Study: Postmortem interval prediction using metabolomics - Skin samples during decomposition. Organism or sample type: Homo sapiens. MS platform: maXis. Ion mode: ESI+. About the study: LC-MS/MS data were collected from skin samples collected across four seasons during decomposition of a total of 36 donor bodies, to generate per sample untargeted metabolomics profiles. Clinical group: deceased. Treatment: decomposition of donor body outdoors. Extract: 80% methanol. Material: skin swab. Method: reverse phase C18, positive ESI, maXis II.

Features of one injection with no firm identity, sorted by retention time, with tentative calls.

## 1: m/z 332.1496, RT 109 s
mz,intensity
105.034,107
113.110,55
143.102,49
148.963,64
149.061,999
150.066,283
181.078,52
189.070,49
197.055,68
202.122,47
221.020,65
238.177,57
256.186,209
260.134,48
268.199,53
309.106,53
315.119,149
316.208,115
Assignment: Tentative composition C18H22NO5+.
Peak assignments: 105.034 C7H5O+; 149.061 C9H9O2+; 189.070 C15H9+; 202.122 C13H16NO+

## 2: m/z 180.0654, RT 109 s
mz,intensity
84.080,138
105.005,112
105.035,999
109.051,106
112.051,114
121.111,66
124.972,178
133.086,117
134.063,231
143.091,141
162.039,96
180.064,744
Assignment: [M+H]+ of C9H9NO3; best candidate, uncertain: Hippuric acid, O=C(O)CNC(=O)c1ccccc1.
Chance of each structure for C9H9NO3 [M+H]+: Hippuric acid, O=C(O)CNC(=O)c1ccccc1: 0.53; not listed: 0.47
Peak assignments: 105.035 C7H5O+ (loss of C2H5NO2); 180.064 precursor

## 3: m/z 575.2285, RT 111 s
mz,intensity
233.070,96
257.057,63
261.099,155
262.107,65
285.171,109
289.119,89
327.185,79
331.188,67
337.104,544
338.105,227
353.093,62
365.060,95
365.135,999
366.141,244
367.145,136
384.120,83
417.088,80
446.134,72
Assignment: Tentative composition C31H36NaO9+. A better scan would help confirm this.
Peak assignments: 257.057 C16H10NaO2+; 261.099 C11H17O7+; 289.119 C18H18NaO2+; 365.060 C18H14NaO7+

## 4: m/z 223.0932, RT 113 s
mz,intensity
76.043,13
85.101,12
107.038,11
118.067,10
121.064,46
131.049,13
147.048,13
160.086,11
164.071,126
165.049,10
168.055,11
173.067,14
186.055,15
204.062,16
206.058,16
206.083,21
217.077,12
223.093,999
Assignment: Fragments with one fitting formula: 85.101 C6H13+.

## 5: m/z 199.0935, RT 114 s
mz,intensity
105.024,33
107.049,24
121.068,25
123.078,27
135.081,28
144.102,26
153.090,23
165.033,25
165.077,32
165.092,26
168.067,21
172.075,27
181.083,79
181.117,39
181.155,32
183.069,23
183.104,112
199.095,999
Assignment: Precursor loses H2O to 181.083, CH2O2 to 153.090.

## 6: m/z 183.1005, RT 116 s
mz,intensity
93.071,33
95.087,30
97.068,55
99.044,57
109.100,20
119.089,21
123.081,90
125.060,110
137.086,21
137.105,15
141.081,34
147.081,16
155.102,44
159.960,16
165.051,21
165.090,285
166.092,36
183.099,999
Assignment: Precursor loses H2O to 165.090, C2H4O2 to 123.081. Tentative formulas, best first: C10H15O3+ (score 0.92, explains 55%). The first would be C10H14O3 as [M+H]+. If C10H15O3+: assigned ions: 165.090 C10H13O2+, 147.081 C10H11O+, 125.060 C7H9O2+, 123.081 C8H11O+, 109.100 C8H13+, 99.044 C5H7O2+, 95.087 C7H11+, 93.071 C7H9+. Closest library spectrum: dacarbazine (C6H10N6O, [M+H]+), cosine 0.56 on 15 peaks; too weak to name it.

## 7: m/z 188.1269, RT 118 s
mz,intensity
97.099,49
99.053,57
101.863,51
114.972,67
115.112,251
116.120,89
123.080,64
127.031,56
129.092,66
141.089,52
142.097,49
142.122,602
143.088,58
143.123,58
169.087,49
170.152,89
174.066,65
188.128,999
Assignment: Likely formula C9H17NO3 ([M+H]+, ion C9H18NO3+).
Peak assignments: 115.112 C7H15O+ (loss of C2H3NO2); 123.080 C8H11O+ (loss of CH7NO2); 129.092 C7H13O2+ (loss of C2H5NO); 142.122 C8H16NO+ (loss of CH2O2); 188.128 precursor

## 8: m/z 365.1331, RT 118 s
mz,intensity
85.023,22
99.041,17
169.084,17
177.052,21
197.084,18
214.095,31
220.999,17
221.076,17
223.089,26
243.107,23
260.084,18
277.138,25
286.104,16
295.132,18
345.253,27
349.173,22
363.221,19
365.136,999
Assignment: Tentative composition C20H22NaO5+. This ion alone may not settle the call.

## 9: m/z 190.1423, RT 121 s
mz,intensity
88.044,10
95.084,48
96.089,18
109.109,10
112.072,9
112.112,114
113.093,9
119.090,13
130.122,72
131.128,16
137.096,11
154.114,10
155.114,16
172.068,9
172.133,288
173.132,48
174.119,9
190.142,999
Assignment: Likely formula C9H19NO3 ([M+H]+, ion C9H20NO3+). A better scan would help confirm this.
Chance of each structure for C9H19NO3 [M+H]+: CCCCCC(O)C(N)CC(=O)O (in silico): 0.11; not listed: 0.89
Peak assignments: 95.084 C7H11+ (loss of C2H9NO3); 112.112 C7H14N+ (loss of C2H6O3); 130.122 C7H16NO+ (loss of C2H4O2); 172.133 C9H18NO2+ (loss of H2O); 190.142 precursor

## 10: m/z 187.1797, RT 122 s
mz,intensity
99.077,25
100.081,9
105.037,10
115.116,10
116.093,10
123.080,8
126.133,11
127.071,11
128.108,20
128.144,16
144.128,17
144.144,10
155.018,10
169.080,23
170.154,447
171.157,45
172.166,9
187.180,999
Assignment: Likely formula C10H22N2O ([M+H]+, ion C10H23N2O+). A better scan would help confirm this.
Peak assignments: 128.108 C7H14NO+ (loss of C3H9N); 170.154 C10H20NO+ (loss of NH3); 187.180 precursor

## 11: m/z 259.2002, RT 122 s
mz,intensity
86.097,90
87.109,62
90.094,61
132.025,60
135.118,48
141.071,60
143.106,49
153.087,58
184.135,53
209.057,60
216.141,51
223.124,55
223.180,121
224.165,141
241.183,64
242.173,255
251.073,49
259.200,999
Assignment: Precursor loses NH3 to 242.173, H2O + NH3 to 224.165, 2 H2O to 223.180. Tentative formulas, best first: C13H27N2O3+ (score 0.72, explains 47%). The first would be C13H26N2O3 as [M+H]+. If C13H27N2O3+: fragments: 242.173 C13H24NO3+, 224.165 C13H22NO2+, 223.180 C13H23N2O+, 184.135 C10H18NO2+, 143.106 C8H15O2+, 141.071 C11H9+, 135.118 C10H15+, 86.097 C5H12N+.

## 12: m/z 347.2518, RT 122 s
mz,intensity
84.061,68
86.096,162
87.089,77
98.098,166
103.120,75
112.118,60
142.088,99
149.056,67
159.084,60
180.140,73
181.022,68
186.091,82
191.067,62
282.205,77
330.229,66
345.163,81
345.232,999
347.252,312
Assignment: Fragments with one fitting formula: 142.088 C7H12NO2+, 98.098 C6H12N+, 86.096 C5H12N+. Possible markers: 86.096 (leucine or isoleucine immonium).

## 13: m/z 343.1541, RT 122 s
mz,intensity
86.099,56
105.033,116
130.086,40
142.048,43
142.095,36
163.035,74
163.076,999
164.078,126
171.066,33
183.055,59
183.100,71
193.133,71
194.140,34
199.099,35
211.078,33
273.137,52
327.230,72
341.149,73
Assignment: [M+H]+ of C20H22O5; best candidate, uncertain: Di(propylene glycol) dibenzoate, CC(COCC(C)OC(=O)c1ccccc1)OC(=O)c1ccccc1.
Chance of each structure for C20H22O5 [M+H]+: Di(propylene glycol) dibenzoate, CC(COCC(C)OC(=O)c1ccccc1)OC(=O)c1ccccc1: 0.52; 2-(2-benzoyloxypropoxy)propyl benzoate, CC(COC(=O)c1ccccc1)OCC(C)OC(=O)c1ccccc1: 0.04; not listed: 0.44
Peak assignments: 105.033 C7H5O+; 163.076 C10H11O2+

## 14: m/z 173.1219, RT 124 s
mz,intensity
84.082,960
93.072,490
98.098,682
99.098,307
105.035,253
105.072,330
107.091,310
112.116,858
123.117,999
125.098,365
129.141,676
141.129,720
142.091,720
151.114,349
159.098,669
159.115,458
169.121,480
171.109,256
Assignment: Not annotated.

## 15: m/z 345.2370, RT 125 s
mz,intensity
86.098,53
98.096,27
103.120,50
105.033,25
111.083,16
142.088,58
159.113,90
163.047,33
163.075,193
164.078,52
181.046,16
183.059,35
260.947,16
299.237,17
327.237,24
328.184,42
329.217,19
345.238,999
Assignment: Fragments with one fitting formula: 142.088 C7H12NO2+, 98.096 C6H12N+, 86.098 C5H12N+. Possible markers: 86.098 (leucine or isoleucine immonium). Tentative formulas, best first: C17H33N2O5+ (score 0.17, explains 59%).

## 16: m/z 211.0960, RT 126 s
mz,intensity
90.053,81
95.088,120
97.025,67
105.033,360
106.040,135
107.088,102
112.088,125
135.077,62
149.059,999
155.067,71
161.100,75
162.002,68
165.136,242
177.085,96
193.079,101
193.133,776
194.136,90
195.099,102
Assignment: Likely formula C11H14O4 ([M+H]+, ion C11H15O4+).
Chance of each structure for C11H14O4 [M+H]+: 2-(2-Hydroxyethoxy)ethyl benzoate, O=C(OCCOCCO)c1ccccc1: 0.48; not listed: 0.52
Peak assignments: 105.033 C7H5O+; 149.059 C9H9O2+ (loss of C2H6O2)

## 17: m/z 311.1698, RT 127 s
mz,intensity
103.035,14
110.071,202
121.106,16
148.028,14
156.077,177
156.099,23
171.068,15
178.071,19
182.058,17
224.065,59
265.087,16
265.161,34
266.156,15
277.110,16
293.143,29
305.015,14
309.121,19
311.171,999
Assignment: Likely formula C14H22N4O4 ([M+H]+, ion C14H23N4O4+).
Chance of each structure for C14H22N4O4 [M+H]+: CC(=O)NCCCCCC(=O)NC(Cc1cnc[nH]1)C(=O)O (in silico): 0.08; CC(=O)NC(CC(C)C)C(=O)NC(Cc1cnc[nH]1)C(=O)O (in silico): 0.03; CCCCCC(=O)NCC(=O)NC(Cc1cnc[nH]1)C(=O)O (in silico): 0.03; not listed: 0.86
Peak assignments: 110.071 C5H8N3+; 156.077 C6H10N3O2+; 171.068 C9H7N4+; 224.065 C9H10N3O4+ (loss of C5H13N); 311.171 precursor

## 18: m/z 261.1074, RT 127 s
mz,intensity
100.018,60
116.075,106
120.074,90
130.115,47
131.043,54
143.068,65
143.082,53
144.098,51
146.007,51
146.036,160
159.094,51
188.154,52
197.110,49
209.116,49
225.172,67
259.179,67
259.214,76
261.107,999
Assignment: Tentative composition C13H18NaO4+. This ion alone may not settle the call.

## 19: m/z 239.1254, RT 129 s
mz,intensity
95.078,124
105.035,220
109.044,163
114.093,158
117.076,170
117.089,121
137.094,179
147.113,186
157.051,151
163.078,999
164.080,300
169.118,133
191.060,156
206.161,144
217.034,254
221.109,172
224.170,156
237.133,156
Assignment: The ion is C13H19O4+. A better scan would help confirm this. Some main peaks are unassigned, so the spectrum may be mixed.

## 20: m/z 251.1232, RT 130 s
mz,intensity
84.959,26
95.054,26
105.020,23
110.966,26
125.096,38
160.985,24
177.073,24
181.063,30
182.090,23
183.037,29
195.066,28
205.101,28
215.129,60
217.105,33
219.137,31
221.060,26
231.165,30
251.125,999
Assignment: Tentative composition C12H20NaO4+. This ion alone may not settle the call.

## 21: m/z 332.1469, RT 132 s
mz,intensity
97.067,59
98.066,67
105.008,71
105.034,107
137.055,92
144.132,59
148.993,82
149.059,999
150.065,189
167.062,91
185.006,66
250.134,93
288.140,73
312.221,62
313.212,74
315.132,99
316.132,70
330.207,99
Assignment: The ion is C18H22NO5+. A better scan would help confirm this.
Chance of each structure for C18H18O5 [M+NH4]+: Diethylene glycol dibenzoate, O=C(OCCOCCOC(=O)c1ccccc1)c1ccccc1: 0.30; not listed: 0.70
Peak assignments: 105.034 C7H5O+; 149.059 C9H9O2+

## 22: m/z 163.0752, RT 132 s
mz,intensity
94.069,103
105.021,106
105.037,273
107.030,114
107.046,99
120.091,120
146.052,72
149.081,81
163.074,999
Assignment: The ion is C10H11O2+. A better scan would help confirm this.

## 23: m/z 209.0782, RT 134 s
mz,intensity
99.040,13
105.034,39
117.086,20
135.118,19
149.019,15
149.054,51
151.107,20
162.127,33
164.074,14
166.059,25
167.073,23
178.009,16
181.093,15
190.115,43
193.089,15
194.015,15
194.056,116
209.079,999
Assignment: The ion is C11H13O4+. A better scan would help confirm this.

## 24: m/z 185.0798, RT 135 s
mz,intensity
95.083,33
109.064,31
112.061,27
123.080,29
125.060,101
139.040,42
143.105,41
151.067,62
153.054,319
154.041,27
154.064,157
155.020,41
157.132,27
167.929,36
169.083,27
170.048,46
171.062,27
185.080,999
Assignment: Likely formula C9H12O4 ([M+H]+, ion C9H13O4+).
Chance of each structure for C9H12O4 [M+H]+: 3,4,5-Trimethoxyphenol, COc1cc(O)cc(OC)c1OC: 0.25; COC(=O)C1=C(O)C(C)C=C(O)C1: 0.08; 2,4,5-trimethoxyphenol, COc1cc(OC)c(OC)cc1O: 0.06; not listed: 0.61
Peak assignments: 109.064 C7H9O+ (loss of C2H4O3); 123.080 C8H11O+ (loss of CH2O3); 125.060 C7H9O2+ (loss of C2H4O2); 139.040 C7H7O3+ (loss of C2H6O); 153.054 C8H9O3+ (loss of CH4O); 185.080 precursor

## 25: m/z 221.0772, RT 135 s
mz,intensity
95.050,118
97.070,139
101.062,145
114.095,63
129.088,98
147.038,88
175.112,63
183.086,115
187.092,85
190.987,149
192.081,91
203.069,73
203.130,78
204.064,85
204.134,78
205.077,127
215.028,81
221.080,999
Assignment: Tentative composition C10H14NaO4+. This ion alone may not settle the call.
